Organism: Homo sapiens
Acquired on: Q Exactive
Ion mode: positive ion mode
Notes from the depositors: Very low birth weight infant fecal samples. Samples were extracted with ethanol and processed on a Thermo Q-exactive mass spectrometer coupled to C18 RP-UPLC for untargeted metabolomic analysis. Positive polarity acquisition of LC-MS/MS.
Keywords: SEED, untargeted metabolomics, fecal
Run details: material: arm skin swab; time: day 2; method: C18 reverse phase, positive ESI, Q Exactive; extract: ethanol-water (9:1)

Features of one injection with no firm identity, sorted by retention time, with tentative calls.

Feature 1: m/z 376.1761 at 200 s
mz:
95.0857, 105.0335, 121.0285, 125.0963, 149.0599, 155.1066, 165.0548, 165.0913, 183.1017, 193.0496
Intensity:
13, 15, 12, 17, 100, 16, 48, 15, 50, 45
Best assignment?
Best ion formula, uncertain: C20H26NO6+. This scan alone may not settle the call.
Peak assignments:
  95.0857 C7H11+
  105.0335 C7H5O+
  121.0285 C7H5O2+
  125.0963 C8H13O+
  149.0599 C9H9O2+
  155.1066 C9H15O2+
  165.0548 C9H9O3+
  165.0913 C10H13O2+
  183.1017 C10H15O3+ loss of C10H11NO3
  193.0496 C10H9O4+ loss of C10H17NO2

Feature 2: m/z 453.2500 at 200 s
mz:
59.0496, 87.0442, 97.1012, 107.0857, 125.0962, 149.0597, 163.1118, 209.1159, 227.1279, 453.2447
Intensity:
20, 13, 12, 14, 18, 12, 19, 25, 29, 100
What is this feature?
Possibly a dimer of the ion at 227.1279. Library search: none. Formula: undetermined. Fragments with one fitting formula: 107.0857 C8H11+, 97.1012 C7H13+, 87.0442 C4H7O2+, 59.0496 C3H7O+.

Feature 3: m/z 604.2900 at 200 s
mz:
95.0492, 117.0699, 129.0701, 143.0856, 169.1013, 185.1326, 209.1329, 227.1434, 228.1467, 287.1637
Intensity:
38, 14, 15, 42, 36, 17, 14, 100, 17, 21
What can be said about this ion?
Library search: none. Formula candidates: C35H42NO8+ 0.15. Fragments with one fitting formula: 169.1013 C13H13+, 143.0856 C11H11+, 129.0701 C10H9+, 117.0699 C9H9+.

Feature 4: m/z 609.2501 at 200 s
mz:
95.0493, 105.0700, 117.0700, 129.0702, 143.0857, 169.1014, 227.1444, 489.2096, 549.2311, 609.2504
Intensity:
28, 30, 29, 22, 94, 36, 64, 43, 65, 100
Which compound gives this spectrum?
Ion C28H42NaO13+, likely [M+Na]+ of C28H42O13; structure open.
Peak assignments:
  95.0493 C6H7O+
  105.0700 C8H9+
  117.0700 C9H9+
  129.0702 C10H9+
  143.0857 C11H11+
  169.1014 C13H13+
  227.1444 C16H19O+
  549.2311 C26H38NaO11+ loss of C2H4O2
  609.2504 precursor

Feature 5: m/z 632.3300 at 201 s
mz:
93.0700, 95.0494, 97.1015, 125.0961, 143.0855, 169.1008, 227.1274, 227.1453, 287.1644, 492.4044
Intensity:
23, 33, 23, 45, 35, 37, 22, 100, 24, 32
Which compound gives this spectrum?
Ion C30H50NO13+, likely [M+NH4]+ of C30H46O13; structure open.
Peak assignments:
  93.0700 C7H9+
  95.0494 C6H7O+
  97.1015 C7H13+
  125.0961 C8H13O+
  143.0855 C11H11+
  169.1008 C13H13+
  227.1274 C12H19O4+
  287.1644 C18H23O3+

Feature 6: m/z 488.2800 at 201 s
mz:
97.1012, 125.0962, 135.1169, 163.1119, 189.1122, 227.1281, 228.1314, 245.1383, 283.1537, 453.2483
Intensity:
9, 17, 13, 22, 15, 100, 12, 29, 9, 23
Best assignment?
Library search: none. Formula: undetermined. Fragments with one fitting formula: 135.1169 C10H15+, 97.1012 C7H13+.

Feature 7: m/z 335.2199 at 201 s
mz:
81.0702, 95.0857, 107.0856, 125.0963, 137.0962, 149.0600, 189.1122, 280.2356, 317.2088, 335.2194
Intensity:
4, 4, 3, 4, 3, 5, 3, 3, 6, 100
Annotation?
Ion formula C20H31O4+; adduct and structure open. This scan alone may not settle the call.
Peak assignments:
  81.0702 C6H9+
  95.0857 C7H11+
  107.0856 C8H11+
  125.0963 C8H13O+
  137.0962 C9H13O+ loss of C11H18O3
  149.0600 C9H9O2+ loss of C11H22O2
  189.1122 C9H17O4+ loss of C11H14
  335.2194 precursor

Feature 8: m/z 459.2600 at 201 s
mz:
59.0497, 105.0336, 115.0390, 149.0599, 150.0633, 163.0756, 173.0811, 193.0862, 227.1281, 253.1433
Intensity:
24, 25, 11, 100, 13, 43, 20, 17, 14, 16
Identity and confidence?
Ion formula C23H39O9+; adduct and structure open. This scan alone may not settle the call.
Peak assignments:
  59.0497 C3H7O+
  105.0336 C7H5O+
  115.0390 C5H7O3+
  149.0599 C9H9O2+
  163.0756 C10H11O2+
  173.0811 C8H13O4+
  193.0862 C11H13O3+
  227.1281 C12H19O4+
  253.1433 C14H21O4+

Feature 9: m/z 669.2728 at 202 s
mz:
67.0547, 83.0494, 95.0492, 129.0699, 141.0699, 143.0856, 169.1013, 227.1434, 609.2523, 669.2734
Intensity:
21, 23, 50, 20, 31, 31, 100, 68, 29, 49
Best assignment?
Ion C30H46NaO15+, likely [M+Na]+ of C30H46O15; structure open. Another ion of the same compound would help confirm this.
Peak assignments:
  67.0547 C5H7+
  83.0494 C5H7O+
  95.0492 C6H7O+
  129.0699 C10H9+
  141.0699 C11H9+
  143.0856 C11H11+
  169.1013 C13H13+
  227.1434 C16H19O+
  609.2523 C28H42NaO13+ loss of C2H4O2
  669.2734 precursor

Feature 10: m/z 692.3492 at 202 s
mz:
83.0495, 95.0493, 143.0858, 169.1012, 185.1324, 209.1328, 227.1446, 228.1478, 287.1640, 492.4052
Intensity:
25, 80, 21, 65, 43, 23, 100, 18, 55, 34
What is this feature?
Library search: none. Formula: undetermined. Fragments with one fitting formula: 169.1012 C13H13+, 143.0858 C11H11+, 83.0495 C5H7O+.

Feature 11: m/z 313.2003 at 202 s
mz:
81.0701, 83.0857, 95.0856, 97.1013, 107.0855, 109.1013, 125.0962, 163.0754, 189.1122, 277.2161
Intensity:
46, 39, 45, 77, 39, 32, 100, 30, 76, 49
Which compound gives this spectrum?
Best ion formula, uncertain: C17H29O5+.
Peak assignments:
  81.0701 C6H9+
  83.0857 C6H11+
  95.0856 C7H11+
  97.1013 C7H13+
  107.0855 C8H11+
  109.1013 C8H13+
  125.0962 C8H13O+ loss of C9H16O4
  163.0754 C10H11O2+ loss of C7H18O3
  189.1122 C9H17O4+ loss of C8H12O

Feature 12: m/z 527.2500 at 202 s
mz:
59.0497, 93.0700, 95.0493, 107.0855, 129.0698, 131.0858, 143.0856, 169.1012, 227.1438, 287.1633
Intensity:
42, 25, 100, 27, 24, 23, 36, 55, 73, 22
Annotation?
Ion C26H39O11+, likely [M+H]+ of C26H38O11; structure open.
Peak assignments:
  59.0497 C3H7O+
  93.0700 C7H9+
  95.0493 C6H7O+
  107.0855 C8H11+
  129.0698 C10H9+
  131.0858 C10H11+
  143.0856 C11H11+
  169.1012 C13H13+
  227.1438 C16H19O+
  287.1633 C18H23O3+

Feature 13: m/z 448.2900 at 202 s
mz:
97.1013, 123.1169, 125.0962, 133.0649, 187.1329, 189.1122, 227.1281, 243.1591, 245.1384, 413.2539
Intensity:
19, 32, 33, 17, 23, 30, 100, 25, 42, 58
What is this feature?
Best ion formula, uncertain: C22H42NO8+.
Peak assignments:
  97.1013 C7H13+
  123.1169 C9H15+
  125.0962 C8H13O+
  133.0649 C9H9O+
  187.1329 C10H19O3+
  189.1122 C9H17O4+
  227.1281 C12H19O4+
  243.1591 C13H23O4+
  245.1384 C12H21O5+
  413.2539 C22H37O7+ loss of H2O + NH3

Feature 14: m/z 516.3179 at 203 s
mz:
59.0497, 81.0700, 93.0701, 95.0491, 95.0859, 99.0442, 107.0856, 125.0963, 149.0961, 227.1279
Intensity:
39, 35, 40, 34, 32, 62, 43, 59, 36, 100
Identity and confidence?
Best ion formula, uncertain: C26H46NO9+.
Candidates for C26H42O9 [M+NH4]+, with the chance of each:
  Pseudomonic acid D, CC(=CC(=O)OCCCCC=CCCC(=O)O)CC1OCC(CC2OC2C(C)C(C)O)C(O)C1O: 0.43
  none of these: 0.57
Peak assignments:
  59.0497 C3H7O+
  81.0700 C6H9+
  93.0701 C7H9+
  95.0491 C6H7O+
  95.0859 C7H11+
  99.0442 C5H7O2+
  107.0856 C8H11+
  125.0963 C8H13O+
  149.0961 C10H13O+
  227.1279 C12H19O4+

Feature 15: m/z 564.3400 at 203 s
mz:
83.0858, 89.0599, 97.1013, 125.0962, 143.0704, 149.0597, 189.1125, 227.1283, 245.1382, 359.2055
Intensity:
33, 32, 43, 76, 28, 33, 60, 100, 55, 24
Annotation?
Best ion formula, uncertain: C27H50NO11+.
Peak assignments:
  83.0858 C6H11+
  89.0599 C4H9O2+
  97.1013 C7H13+
  125.0962 C8H13O+
  143.0704 C7H11O3+
  149.0597 C9H9O2+
  189.1125 C9H17O4+
  227.1283 C12H19O4+
  245.1382 C12H21O5+
  359.2055 C18H31O7+

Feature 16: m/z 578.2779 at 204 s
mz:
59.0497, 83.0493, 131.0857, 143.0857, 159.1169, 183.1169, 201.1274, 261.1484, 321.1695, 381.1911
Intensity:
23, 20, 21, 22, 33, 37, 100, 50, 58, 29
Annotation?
Best ion formula, uncertain: C26H44NO13+.
Peak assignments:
  59.0497 C3H7O+
  83.0493 C5H7O+
  131.0857 C10H11+
  143.0857 C11H11+
  159.1169 C12H15+
  183.1169 C14H15+
  201.1274 C14H17O+
  261.1484 C16H21O3+
  321.1695 C18H25O5+
  381.1911 C20H29O7+ loss of C6H15NO6

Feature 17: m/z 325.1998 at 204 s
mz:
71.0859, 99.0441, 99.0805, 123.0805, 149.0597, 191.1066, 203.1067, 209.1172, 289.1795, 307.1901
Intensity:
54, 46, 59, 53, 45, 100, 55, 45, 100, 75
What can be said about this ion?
Tentatively the lipid FA 18:4;O3 (C18H28O5, [M+H]+).
Peak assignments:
  71.0859 C5H11+
  99.0441 C5H7O2+
  99.0805 C6H11O+
  123.0805 C8H11O+
  149.0597 C9H9O2+ loss of C9H20O3
  191.1066 C12H15O2+ loss of C6H14O3
  209.1172 C12H17O3+ loss of C6H12O2
  289.1795 C18H25O3+ loss of 2 H2O
  307.1901 C18H27O4+ loss of H2O

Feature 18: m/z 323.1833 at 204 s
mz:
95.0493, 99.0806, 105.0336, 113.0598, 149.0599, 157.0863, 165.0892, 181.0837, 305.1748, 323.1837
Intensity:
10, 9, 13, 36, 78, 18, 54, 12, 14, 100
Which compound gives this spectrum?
Best ion formula, uncertain: C18H27O5+. This scan alone may not settle the call.
Peak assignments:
  95.0493 C6H7O+
  99.0806 C6H11O+
  105.0336 C7H5O+
  113.0598 C6H9O2+
  149.0599 C9H9O2+ loss of C9H18O3
  157.0863 C8H13O3+ loss of C10H14O2
  305.1748 C18H25O4+ loss of H2O
  323.1837 precursor

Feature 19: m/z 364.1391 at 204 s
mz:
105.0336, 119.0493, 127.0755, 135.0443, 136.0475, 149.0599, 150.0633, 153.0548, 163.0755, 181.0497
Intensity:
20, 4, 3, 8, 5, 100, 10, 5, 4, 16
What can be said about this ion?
Ion C18H22NO7+, likely [M+NH4]+ of C18H18O7; structure open.
Peak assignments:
  105.0336 C7H5O+
  135.0443 C8H7O2+
  149.0599 C9H9O2+
  153.0548 C8H9O3+
  181.0497 C9H9O4+ loss of C9H13NO3

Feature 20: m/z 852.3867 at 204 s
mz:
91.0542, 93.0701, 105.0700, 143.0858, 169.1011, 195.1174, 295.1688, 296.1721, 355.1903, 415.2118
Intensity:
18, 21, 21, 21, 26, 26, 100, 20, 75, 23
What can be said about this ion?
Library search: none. Formula: undetermined. Fragments with one fitting formula: 169.1011 C13H13+, 143.0858 C11H11+, 105.0700 C8H9+, 93.0701 C7H9+, 91.0542 C7H7+. Often a marker: 91.0542 (benzyl or tropylium); isomers are possible.

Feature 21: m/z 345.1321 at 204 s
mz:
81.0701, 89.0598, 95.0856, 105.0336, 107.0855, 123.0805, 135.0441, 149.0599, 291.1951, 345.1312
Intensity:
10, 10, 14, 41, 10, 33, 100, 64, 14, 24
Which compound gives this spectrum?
Best ion formula, uncertain: C17H22NaO6+. Another ion of the same compound would help confirm this.
Peak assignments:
  81.0701 C6H9+
  89.0598 C4H9O2+
  95.0856 C7H11+
  105.0336 C7H5O+
  107.0855 C8H11+
  123.0805 C8H11O+
  135.0441 C8H7O2+
  149.0599 C9H9O2+ loss of C8H13NaO4
  345.1312 precursor

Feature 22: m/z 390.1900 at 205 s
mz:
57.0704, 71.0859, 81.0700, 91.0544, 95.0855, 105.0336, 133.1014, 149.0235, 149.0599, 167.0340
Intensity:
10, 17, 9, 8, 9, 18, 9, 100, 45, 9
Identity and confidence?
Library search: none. Formula candidates: C21H28NO6+ 0.33. Fragments with one fitting formula: 133.1014 C10H13+, 95.0855 C7H11+, 91.0544 C7H7+, 81.0700 C6H9+, 71.0859 C5H11+, 57.0704 C4H9+.

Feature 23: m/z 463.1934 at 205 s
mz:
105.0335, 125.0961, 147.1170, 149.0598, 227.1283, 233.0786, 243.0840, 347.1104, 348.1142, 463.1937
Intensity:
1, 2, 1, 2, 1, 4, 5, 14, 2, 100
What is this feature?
Ion C22H32NaO9+, likely [M+Na]+ of C22H32O9; structure open. This scan alone may not settle the call.
Peak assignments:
  105.0335 C7H5O+
  125.0961 C8H13O+
  147.1170 C11H15+
  149.0598 C9H9O2+
  227.1283 C12H19O4+
  233.0786 C11H14NaO4+
  243.0840 C9H16NaO6+
  347.1104 C16H20NaO7+ loss of C6H12O2
  463.1937 precursor

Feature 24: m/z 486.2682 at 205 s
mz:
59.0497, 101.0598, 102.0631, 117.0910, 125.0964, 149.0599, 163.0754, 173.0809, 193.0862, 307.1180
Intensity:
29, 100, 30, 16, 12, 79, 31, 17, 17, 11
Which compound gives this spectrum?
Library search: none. Formula candidates: C24H40NO9+ 0.18. Fragments with one fitting formula: 59.0497 C3H7O+.

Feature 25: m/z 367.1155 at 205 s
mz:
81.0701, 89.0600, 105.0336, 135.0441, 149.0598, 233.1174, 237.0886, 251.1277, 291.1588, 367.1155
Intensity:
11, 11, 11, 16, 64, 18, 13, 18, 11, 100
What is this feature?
Best ion formula, uncertain: C19H20NaO6+. This scan alone may not settle the call.
Peak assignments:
  81.0701 C6H9+
  89.0600 C4H9O2+
  105.0336 C7H5O+
  135.0441 C8H7O2+
  149.0598 C9H9O2+
  233.1174 C14H17O3+ loss of C5H3NaO3
  237.0886 C14H14NaO2+ loss of C5H6O4
  367.1155 precursor

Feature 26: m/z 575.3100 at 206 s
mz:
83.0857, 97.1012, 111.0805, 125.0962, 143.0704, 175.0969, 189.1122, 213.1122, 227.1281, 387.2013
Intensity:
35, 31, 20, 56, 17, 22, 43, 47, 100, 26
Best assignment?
Best ion formula, uncertain: C28H47O12+.
Peak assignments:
  83.0857 C6H11+
  97.1012 C7H13+
  111.0805 C7H11O+
  125.0962 C8H13O+
  143.0704 C7H11O3+
  175.0969 C8H15O4+
  189.1122 C9H17O4+
  213.1122 C11H17O4+
  227.1281 C12H19O4+
  387.2013 C19H31O8+ loss of C9H16O4

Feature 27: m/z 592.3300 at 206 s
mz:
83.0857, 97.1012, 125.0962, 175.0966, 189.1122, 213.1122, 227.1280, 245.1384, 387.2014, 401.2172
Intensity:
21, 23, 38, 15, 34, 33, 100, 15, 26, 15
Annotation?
Best ion formula, uncertain: C28H50NO12+.
Peak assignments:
  83.0857 C6H11+
  97.1012 C7H13+
  125.0962 C8H13O+
  175.0966 C8H15O4+
  189.1122 C9H17O4+
  213.1122 C11H17O4+
  227.1280 C12H19O4+
  245.1384 C12H21O5+
  387.2014 C19H31O8+
  401.2172 C20H33O8+ loss of C8H17NO4

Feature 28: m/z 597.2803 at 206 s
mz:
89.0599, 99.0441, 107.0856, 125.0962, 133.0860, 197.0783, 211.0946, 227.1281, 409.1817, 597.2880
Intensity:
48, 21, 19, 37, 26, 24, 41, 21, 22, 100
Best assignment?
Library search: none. Formula: undetermined. Fragments with one fitting formula: 107.0856 C8H11+, 89.0599 C4H9O2+. Often a marker: 89.0599 (polyethylene glycol unit); isomers are possible.

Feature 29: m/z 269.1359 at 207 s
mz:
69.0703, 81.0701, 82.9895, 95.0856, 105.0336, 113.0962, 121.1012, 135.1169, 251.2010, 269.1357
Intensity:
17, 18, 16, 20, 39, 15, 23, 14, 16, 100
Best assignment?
Best ion formula, uncertain: C12H22NaO5+. This spectrum alone may not be enough to confirm it.
Peak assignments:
  69.0703 C5H9+
  81.0701 C6H9+ loss of C6H13NaO5
  95.0856 C7H11+ loss of C5H11NaO5
  105.0336 C7H5O+ loss of C5H17NaO4
  113.0962 C7H13O+ loss of C5H9NaO4
  121.1012 C9H13+ loss of C3H9NaO5
  135.1169 C10H15+ loss of C2H7NaO5
  269.1357 precursor

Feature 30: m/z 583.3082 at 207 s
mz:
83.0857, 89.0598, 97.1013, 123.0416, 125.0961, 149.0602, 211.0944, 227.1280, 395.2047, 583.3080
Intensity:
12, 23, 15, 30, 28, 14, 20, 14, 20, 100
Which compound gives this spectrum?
Best ion formula, uncertain: C28H48NaO11+.
Peak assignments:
  83.0857 C6H11+
  89.0598 C4H9O2+
  97.1013 C7H13+
  123.0416 C5H8NaO2+
  125.0961 C8H13O+
  149.0602 C9H9O2+
  211.0944 C9H16NaO4+
  227.1280 C12H19O4+
  583.3080 precursor

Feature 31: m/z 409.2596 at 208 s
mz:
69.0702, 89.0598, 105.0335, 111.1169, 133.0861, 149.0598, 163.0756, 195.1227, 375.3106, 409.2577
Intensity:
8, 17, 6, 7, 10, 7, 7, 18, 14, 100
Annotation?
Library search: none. Formula: undetermined. Fragments with one fitting formula: 111.1169 C8H15+, 89.0598 C4H9O2+, 69.0702 C5H9+. Often a marker: 89.0598 (polyethylene glycol unit); isomers are possible.

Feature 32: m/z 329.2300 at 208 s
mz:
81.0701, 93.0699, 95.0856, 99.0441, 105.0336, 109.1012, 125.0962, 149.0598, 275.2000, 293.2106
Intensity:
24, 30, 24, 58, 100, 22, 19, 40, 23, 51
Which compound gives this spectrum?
Ion C18H33O5+, likely [M+H]+ of C18H32O5; structure open. This scan alone may not settle the call.
Peak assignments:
  81.0701 C6H9+
  93.0699 C7H9+
  95.0856 C7H11+
  99.0441 C5H7O2+
  105.0336 C7H5O+
  109.1012 C8H13+
  125.0962 C8H13O+
  149.0598 C9H9O2+ loss of C9H24O3
  275.2000 C18H27O2+ loss of 3 H2O
  293.2106 C18H29O3+ loss of 2 H2O

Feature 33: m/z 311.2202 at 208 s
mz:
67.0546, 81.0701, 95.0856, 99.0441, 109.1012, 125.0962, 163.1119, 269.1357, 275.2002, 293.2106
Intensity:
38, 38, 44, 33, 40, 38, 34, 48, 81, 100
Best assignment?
Ion formula C18H31O4+; adduct and structure open. This scan alone may not settle the call.
Peak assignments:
  67.0546 C5H7+
  81.0701 C6H9+
  95.0856 C7H11+
  99.0441 C5H7O2+
  109.1012 C8H13+
  125.0962 C8H13O+ loss of C10H18O3
  163.1119 C11H15O+ loss of C7H16O3
  275.2002 C18H27O2+ loss of 2 H2O
  293.2106 C18H29O3+ loss of H2O

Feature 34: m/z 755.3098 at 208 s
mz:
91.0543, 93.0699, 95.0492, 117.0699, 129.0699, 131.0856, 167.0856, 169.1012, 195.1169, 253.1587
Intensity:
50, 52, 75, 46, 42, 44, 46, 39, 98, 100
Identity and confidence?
Best ion formula, uncertain: C34H52NaO17+. Another ion of the same compound would help confirm this.
Peak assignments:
  91.0543 C7H7+
  93.0699 C7H9+
  95.0492 C6H7O+
  117.0699 C9H9+
  129.0699 C10H9+
  131.0856 C10H11+
  167.0856 C13H11+
  169.1012 C13H13+
  195.1169 C15H15+
  253.1587 C18H21O+
